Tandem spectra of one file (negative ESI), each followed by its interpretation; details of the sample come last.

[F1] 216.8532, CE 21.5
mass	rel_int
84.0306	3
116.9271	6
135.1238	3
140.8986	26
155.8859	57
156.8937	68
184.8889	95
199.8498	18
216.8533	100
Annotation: Likely inorganic or metal-containing ion. Estimated probability 0.80. The spectrum may be mixed. tR 38.7 min.

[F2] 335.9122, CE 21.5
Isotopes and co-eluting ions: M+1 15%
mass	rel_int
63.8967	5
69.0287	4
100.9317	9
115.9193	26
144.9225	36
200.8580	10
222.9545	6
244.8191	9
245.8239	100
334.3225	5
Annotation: Likely inorganic or metal-containing ion. Estimated probability 0.80. tR 38.7 min.

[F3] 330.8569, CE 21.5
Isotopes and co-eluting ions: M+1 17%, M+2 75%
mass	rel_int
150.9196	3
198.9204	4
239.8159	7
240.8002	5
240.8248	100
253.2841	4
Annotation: Likely inorganic or metal-containing ion. A better scan would help confirm this. Estimated probability 0.78. tR 38.7 min.

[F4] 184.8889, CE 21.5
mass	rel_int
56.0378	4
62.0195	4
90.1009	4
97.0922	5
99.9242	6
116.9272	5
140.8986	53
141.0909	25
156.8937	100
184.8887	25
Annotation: Losses from the precursor: CO to 156.8937, CO2 to 140.8986. No formula scored well. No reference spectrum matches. tR 38.7 min.

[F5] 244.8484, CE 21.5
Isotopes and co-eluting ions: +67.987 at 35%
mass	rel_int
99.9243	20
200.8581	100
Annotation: Likely inorganic or metal-containing ion. A better scan would help confirm this. Estimated probability 0.78. tR 38.7 min.

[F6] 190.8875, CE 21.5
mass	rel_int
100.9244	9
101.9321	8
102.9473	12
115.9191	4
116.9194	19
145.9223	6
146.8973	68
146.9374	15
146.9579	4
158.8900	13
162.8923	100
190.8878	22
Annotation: Likely inorganic or metal-containing ion. Estimated probability 0.80. tR 38.7 min.

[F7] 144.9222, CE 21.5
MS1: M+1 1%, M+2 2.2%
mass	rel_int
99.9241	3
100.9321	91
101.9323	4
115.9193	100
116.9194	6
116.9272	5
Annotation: Likely inorganic or metal-containing ion. Estimated probability 0.80. tR 38.7 min.

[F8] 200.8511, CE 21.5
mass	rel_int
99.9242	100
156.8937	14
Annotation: Likely inorganic or metal-containing ion. A better scan would help confirm this. Estimated probability 0.78. The spectrum may be mixed. tR 38.7 min.

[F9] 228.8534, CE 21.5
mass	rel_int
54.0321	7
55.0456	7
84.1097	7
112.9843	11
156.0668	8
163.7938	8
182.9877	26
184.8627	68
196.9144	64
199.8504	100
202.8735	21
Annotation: Likely inorganic or metal-containing ion. Estimated probability 0.80. The spectrum may be mixed. tR 38.7 min.

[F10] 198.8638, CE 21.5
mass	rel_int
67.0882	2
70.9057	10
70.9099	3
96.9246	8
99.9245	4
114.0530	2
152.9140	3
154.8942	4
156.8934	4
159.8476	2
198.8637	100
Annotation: Likely inorganic or metal-containing ion. Estimated probability 0.80. tR 38.7 min.

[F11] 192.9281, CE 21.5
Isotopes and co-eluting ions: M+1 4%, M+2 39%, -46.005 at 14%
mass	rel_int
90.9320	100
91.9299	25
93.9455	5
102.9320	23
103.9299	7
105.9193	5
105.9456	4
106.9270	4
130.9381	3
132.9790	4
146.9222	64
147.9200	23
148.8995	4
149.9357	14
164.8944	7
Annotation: Likely inorganic or metal-containing ion. Estimated probability 0.80. tR 38.7 min.

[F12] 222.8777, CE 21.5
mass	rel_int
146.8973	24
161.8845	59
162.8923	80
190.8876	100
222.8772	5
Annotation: Likely inorganic or metal-containing ion. Estimated probability 0.80. tR 38.7 min.

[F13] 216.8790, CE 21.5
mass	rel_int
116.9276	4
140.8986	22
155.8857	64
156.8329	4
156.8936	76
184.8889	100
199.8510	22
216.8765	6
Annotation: Likely inorganic or metal-containing ion. Estimated probability 0.80. tR 38.7 min.

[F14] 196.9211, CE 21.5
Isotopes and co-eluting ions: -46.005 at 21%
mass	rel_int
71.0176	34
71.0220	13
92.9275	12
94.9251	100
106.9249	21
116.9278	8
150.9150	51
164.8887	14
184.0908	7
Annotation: Likely inorganic or metal-containing ion. Estimated probability 0.80. tR 38.7 min.

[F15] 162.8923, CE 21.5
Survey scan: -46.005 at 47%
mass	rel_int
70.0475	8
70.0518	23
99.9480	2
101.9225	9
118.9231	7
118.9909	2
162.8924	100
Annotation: Likely inorganic or metal-containing ion. A better scan would help confirm this. Estimated probability 0.78. tR 38.7 min.

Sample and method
Source: Solanum lycopersicum
Instrument: Thermo Q Exactive Plus Orbitrap
Study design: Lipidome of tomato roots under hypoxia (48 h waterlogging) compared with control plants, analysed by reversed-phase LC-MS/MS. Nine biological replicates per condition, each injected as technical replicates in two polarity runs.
Run details: treatment: control (no waterlogging); material: roots; strain: Moneymaker; method: C30 reversed phase, negative mode; extract: isopropanol/chloroform/methanol lipid extraction
Title: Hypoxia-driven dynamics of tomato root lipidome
